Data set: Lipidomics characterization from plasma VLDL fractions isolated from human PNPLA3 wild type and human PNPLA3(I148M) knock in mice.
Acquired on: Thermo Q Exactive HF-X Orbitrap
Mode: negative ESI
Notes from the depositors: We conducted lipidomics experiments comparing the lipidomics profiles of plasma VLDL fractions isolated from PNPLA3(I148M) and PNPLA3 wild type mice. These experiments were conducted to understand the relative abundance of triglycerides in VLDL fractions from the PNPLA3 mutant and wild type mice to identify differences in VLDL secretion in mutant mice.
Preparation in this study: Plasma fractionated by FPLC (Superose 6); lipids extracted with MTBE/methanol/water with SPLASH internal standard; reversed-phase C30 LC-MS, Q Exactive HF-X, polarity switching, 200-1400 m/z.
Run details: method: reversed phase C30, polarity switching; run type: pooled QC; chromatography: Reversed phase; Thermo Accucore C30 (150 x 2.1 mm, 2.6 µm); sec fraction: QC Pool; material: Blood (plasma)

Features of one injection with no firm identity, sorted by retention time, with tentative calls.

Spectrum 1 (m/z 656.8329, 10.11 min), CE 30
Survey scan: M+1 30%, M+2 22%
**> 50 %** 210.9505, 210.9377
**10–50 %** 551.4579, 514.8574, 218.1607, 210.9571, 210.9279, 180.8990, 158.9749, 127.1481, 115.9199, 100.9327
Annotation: Likely inorganic or metal-containing ion.

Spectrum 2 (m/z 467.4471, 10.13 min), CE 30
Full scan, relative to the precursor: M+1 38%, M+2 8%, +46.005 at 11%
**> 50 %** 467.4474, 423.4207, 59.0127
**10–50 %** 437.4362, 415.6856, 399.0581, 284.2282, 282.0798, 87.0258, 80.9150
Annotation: Ion formula C30H59O3-; adduct and structure open.

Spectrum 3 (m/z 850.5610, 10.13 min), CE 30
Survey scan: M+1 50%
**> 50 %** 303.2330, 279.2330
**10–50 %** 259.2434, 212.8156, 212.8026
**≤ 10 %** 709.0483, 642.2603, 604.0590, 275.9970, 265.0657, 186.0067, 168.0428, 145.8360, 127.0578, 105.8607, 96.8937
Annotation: C47H81NO10P-; most likely C46H80NO8P as [M+HCOO]-. No structure assigned.
Peak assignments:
  168.0428: C4H11NO4P-
  259.2434: C19H31-
  279.2330: C18H31O2-
  303.2330: C20H31O2-

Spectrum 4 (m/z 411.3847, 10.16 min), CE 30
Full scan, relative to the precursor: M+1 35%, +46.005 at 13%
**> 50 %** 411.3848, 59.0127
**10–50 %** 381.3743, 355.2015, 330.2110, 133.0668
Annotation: Ion formula C26H51O3-; adduct and structure open.

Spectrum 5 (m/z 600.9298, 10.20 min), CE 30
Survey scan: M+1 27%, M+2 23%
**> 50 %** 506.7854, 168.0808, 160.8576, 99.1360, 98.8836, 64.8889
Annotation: Likely inorganic or metal-containing ion.

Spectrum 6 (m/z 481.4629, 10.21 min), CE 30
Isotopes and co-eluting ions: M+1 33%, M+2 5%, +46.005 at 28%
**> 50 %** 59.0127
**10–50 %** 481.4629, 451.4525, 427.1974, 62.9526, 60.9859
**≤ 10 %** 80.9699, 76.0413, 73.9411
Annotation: Tentative composition C31H61O3-.

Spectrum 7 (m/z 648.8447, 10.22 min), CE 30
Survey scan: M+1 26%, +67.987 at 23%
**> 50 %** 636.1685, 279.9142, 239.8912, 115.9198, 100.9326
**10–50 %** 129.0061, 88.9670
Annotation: Likely inorganic or metal-containing ion.

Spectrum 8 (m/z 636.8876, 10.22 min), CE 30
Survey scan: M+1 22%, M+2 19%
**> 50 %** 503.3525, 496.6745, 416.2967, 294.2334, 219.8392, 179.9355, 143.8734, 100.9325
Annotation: Likely inorganic or metal-containing ion.

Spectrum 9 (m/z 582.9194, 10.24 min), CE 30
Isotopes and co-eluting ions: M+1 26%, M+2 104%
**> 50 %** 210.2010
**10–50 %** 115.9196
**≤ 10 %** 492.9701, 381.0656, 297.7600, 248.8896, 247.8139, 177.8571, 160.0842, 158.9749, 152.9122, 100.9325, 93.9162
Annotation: Likely inorganic or metal-containing ion.

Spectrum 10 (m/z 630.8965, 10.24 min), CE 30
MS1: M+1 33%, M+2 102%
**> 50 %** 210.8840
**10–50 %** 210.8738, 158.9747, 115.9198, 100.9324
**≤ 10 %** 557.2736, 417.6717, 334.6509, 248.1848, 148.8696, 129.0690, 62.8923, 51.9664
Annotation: Likely inorganic or metal-containing ion.

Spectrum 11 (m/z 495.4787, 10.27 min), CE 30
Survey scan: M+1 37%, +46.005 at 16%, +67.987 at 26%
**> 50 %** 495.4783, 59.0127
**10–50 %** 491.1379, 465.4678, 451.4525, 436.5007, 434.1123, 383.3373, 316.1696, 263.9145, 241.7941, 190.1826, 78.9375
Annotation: Ion formula C32H63O3-; adduct and structure open. This scan alone may not settle the call.

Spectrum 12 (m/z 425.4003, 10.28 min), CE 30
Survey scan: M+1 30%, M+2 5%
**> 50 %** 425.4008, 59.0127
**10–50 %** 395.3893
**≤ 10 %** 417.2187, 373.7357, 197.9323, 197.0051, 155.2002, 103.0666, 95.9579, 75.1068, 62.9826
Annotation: Ion formula C27H53O3-; adduct and structure open. This scan alone may not settle the call.

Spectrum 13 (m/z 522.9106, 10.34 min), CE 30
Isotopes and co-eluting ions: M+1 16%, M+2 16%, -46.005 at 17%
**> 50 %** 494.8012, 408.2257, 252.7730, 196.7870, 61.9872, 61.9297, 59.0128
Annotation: Likely inorganic or metal-containing ion.

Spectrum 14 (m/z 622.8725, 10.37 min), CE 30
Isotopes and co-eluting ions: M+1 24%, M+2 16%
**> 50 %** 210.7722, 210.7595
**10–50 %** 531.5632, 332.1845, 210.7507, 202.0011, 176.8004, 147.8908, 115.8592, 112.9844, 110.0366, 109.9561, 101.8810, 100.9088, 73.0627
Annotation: Likely inorganic or metal-containing ion.

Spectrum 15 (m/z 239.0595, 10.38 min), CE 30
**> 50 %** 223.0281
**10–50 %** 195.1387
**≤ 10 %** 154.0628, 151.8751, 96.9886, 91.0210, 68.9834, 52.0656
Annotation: Tentative formulas, best first: C11H12ClN2O2- (score 0.34, explains 36%); C8H15O6S- (score 0.09, explains 44%). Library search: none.

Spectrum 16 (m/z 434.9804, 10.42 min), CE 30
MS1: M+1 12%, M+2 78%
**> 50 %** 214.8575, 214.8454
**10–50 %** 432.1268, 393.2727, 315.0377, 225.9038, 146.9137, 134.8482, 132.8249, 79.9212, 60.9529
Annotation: Likely inorganic or metal-containing ion.

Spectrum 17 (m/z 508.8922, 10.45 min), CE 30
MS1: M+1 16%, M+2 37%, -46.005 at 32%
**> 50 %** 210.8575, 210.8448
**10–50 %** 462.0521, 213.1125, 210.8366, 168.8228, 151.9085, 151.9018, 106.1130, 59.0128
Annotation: Likely inorganic or metal-containing ion.

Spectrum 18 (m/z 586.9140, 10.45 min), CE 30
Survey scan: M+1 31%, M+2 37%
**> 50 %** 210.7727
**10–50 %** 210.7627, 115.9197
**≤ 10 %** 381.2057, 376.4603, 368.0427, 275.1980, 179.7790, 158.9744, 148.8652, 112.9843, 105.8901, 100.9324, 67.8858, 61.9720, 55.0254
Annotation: Likely inorganic or metal-containing ion.

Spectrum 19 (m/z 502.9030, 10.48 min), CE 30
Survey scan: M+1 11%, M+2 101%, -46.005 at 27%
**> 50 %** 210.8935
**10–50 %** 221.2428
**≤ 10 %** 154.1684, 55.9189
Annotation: Likely inorganic or metal-containing ion.
